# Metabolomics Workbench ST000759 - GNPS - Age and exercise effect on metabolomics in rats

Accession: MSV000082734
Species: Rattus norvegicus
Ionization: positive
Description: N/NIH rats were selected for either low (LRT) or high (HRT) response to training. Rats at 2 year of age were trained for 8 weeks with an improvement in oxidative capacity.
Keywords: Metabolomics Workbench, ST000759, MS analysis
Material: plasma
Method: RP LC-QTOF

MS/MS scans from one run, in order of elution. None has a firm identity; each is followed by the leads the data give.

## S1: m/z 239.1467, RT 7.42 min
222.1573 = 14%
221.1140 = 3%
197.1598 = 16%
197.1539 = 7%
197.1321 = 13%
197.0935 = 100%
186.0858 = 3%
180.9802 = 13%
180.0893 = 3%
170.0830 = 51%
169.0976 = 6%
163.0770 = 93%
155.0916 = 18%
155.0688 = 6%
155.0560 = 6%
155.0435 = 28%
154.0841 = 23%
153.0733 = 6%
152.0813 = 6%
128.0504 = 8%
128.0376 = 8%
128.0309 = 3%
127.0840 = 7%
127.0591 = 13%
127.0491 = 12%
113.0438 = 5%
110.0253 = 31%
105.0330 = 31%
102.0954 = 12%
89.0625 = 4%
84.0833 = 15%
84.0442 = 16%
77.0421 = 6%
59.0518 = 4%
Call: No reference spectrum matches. No confident formula. Low-mass fragments fit 84.0442 C4H6NO+.

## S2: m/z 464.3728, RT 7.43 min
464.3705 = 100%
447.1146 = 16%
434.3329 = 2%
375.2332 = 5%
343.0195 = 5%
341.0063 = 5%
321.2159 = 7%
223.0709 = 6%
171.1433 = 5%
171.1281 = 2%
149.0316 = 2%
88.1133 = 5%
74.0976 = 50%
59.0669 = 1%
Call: Best ion formula, uncertain: C28H50NO4+. A better scan would help confirm this.

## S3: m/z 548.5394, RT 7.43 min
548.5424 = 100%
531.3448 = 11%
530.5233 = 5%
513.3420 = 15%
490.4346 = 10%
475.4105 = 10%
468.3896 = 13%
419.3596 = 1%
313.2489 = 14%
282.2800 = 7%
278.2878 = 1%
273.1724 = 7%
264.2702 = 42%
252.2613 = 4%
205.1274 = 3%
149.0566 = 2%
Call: Best ion formula, uncertain: C36H70NO2+.

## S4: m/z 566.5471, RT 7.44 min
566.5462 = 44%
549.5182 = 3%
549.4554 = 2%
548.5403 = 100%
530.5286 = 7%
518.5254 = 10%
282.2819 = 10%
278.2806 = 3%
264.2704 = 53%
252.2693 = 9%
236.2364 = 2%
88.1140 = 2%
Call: C36H72NO3+; most likely C36H71NO3 as [M+H]+. No structure assigned. A better scan would help confirm this. Estimated probability 0.91.
Assigned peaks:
- 566.5462 precursor
- 548.5403 C36H70NO2+
- 530.5286 C36H68NO+
- 252.2693 C17H34N+

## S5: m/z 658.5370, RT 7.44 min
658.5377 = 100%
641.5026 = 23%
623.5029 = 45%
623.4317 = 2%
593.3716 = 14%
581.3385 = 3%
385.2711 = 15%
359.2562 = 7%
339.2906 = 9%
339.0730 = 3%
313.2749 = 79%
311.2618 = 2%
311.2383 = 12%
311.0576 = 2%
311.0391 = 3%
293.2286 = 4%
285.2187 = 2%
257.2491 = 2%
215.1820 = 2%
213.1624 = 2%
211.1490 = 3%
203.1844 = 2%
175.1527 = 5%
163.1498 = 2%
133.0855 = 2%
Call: Best ion formula, uncertain: C41H72NO5+. Class: Glycerolipids. A better scan would help confirm this. Estimated probability 0.85.
Assigned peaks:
- 658.5377 precursor
- 623.5029 C41H67O4+
- 385.2711 C25H37O3+
- 359.2562 C23H35O3+
- 339.2906 C21H39O3+
- 313.2749 C19H37O3+
- 311.2383 C22H31O+

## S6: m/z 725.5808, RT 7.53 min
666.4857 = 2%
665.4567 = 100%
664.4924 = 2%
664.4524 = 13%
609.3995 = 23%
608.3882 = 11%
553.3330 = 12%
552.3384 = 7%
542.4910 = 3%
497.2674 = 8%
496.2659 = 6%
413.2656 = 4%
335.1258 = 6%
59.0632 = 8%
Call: Ion formula C45H77N2O5+; adduct and structure open. Another ion of the same compound would help confirm this.

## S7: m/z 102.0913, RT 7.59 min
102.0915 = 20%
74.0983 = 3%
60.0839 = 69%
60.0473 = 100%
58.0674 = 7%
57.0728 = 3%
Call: Best ion formula, uncertain: C5H12NO+.

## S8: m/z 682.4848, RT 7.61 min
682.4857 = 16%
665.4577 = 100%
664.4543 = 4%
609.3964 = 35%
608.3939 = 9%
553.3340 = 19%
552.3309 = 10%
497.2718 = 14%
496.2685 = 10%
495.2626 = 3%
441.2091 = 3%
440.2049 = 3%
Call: Best ion formula, uncertain: C42H67NO4P+. What was isolated is the M+2 isotope of that ion. Estimated probability 0.52.

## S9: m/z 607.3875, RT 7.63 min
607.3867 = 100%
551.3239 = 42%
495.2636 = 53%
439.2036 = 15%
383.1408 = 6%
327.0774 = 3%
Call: C38H56O4P+; most likely C38H55O4P as [M+H]+. No structure assigned. Estimated probability 0.87.
Structure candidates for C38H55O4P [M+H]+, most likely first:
- CC(C)(C)c1ccc(OP(=O)(Oc2ccc(C(C)(C)C)cc2C(C)(C)C)Oc2ccc(C(C)(C)C)cc2C(C)(C)C)cc1 (in silico), p=0.16
- (2-tert-butylphenyl) bis(2,4-ditert-butylphenyl) phosphate, CC(C)(C)c1ccc(OP(=O)(Oc2ccccc2C(C)(C)C)Oc2ccc(C(C)(C)C)cc2C(C)(C)C)c(C(C)(C)C)c1, p=0.04
- none of these, p=0.80
Assigned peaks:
- 607.3867 precursor
- 495.2636 C30H40O4P+
- 439.2036 C26H32O4P+
- 383.1408 C22H24O4P+
- 327.0774 C18H16O4P+

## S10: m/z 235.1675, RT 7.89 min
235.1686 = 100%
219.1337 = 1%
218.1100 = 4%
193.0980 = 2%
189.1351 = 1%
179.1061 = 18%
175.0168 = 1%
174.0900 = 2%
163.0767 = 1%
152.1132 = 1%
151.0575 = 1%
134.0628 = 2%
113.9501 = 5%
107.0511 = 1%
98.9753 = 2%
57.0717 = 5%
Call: [M+H]+ of C15H22O2; best candidate, uncertain: 3,5-Ditert-butyl-4-hydroxybenzaldehyde, CC(C)(C)c1cc(C=O)cc(C(C)(C)C)c1O. The call may need more than this one scan. Estimated probability 0.56.
Structure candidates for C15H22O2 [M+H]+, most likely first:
- 3,5-Ditert-butyl-4-hydroxybenzaldehyde, CC(C)(C)c1cc(C=O)cc(C(C)(C)C)c1O, p=0.56
- 3,5-Di-tert-butylsalicylaldehyde, CC(C)(C)c1cc(C=O)c(O)c(C(C)(C)C)c1, p=0.04
- none of these, p=0.40
Assigned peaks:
- 235.1686 precursor
- 179.1061 C11H15O2+

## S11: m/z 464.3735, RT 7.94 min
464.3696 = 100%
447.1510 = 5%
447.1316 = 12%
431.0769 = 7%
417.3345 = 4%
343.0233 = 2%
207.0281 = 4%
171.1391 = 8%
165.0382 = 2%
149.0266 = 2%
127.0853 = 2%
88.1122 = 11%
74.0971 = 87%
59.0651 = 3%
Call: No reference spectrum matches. Tentative formulas, best first: C28H50NO4+ (43% of fragment height). Low-mass fragments fit 88.1122 C5H14N+, 74.0971 C4H12N+.

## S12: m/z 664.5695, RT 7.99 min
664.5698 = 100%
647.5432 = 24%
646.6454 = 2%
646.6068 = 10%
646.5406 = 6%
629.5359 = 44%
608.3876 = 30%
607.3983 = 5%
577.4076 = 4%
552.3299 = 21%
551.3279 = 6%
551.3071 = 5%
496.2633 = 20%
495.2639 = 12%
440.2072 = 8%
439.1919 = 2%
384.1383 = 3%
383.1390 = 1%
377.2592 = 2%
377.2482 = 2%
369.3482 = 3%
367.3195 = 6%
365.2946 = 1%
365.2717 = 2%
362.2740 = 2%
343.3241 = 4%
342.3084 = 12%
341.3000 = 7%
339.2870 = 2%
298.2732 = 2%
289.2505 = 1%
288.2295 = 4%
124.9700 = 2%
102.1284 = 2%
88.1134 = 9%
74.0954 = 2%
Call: Best ion formula, uncertain: C40H75N2O5+. What was isolated is the M+1 isotope of that ion.

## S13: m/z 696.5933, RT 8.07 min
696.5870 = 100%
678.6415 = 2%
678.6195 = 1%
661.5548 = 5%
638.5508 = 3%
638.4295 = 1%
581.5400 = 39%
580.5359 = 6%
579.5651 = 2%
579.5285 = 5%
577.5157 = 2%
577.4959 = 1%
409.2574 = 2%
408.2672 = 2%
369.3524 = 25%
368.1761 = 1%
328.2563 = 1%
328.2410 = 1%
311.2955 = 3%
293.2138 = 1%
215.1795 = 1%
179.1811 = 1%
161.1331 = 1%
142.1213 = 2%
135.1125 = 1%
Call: Best ion formula, uncertain: C45H78NO4+. Estimated probability 0.62.
Assigned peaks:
- 696.5870 precursor
- 661.5548 C45H73O3+
- 638.5508 C42H72NO3+
- 577.5157 C37H69O4+
- 369.3524 C27H45+
- 311.2955 C20H39O2+

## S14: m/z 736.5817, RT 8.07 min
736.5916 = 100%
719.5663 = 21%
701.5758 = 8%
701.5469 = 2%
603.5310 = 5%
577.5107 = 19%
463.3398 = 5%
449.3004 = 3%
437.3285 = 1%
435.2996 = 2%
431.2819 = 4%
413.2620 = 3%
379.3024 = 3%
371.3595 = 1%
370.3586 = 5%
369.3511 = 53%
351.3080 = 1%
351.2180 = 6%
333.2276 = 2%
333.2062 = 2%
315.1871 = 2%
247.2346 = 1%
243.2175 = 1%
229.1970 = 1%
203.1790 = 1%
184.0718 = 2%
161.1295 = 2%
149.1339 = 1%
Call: C47H78NO5+; most likely C47H74O5 as [M+NH4]+. No structure assigned. Class: Steroids and steroid derivatives. Estimated probability 0.85.
Assigned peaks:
- 736.5916 precursor
- 701.5758 C47H75NO3+•
- 603.5310 C39H71O4+
- 463.3398 C28H47O5+
- 369.3511 C27H45+
- 351.2180 C20H31O5+

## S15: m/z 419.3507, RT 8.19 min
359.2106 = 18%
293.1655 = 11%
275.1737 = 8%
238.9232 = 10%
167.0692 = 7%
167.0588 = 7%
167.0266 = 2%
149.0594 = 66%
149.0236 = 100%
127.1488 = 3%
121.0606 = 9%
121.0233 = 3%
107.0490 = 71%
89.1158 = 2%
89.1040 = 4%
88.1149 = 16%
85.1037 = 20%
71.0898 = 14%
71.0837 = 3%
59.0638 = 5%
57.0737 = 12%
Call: Best ion formula, uncertain: C27H47O3+. A better scan would help confirm this.

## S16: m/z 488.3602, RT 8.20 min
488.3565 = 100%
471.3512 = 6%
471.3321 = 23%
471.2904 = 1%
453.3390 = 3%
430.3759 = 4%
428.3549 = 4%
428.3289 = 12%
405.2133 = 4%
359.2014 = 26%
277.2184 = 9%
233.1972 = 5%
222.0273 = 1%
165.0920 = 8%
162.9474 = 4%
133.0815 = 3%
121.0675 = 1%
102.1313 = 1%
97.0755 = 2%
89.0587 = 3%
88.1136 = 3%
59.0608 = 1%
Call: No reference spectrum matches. No confident formula. Low-mass fragments fit 97.0755 C5H9N2+, 89.0587 C4H9O2+.
